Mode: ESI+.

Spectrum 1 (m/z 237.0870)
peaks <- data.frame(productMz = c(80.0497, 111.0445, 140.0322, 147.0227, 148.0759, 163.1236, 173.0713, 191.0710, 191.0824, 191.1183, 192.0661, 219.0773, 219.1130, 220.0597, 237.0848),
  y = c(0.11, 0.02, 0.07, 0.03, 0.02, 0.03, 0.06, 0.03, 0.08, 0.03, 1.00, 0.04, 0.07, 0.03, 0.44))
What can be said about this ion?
Precursor loses CH3NO to 192.0661. Ion formula probably C11H13N2O4+. This scan alone may not settle the call. Collision energy 30.

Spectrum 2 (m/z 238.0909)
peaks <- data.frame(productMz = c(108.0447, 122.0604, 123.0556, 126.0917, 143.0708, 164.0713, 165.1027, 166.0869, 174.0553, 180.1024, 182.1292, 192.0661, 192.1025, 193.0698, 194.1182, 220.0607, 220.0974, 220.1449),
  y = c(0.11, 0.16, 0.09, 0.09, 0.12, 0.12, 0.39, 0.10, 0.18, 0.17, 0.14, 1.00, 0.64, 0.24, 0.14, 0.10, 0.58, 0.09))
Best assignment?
Fragments with one fitting formula: 126.0917 C7H12NO+, 122.0604 C7H8NO+, 108.0447 C6H6NO+. Formula: undetermined. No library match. Collision energy 30.

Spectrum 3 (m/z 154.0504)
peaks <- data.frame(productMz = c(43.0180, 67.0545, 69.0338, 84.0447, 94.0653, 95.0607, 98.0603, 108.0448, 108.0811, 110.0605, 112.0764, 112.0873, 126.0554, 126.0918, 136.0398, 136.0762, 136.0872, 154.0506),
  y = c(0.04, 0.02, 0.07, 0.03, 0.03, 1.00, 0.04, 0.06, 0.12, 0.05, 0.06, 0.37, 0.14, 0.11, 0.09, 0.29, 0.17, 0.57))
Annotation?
Precursor loses CO to 126.0554. Peaks explained: 136.0398 C7H6NO2+, 126.0554 C6H8NO2+. Likely formula C7H7NO3 ([M+H]+, ion C7H8NO3+). Collision energy 40.

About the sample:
Mass spectrometer: Thermo Orbitrap Exploris 480
Extract: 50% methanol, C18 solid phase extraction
Material: feces
Clinical group: ME/CFS patient
Sample: chromatography: Reversed phase; CORTECS UPLC T3 (50 x 2.1mm, 1.6um); condition: MECFS; sample source: Fecal sample
Dataset: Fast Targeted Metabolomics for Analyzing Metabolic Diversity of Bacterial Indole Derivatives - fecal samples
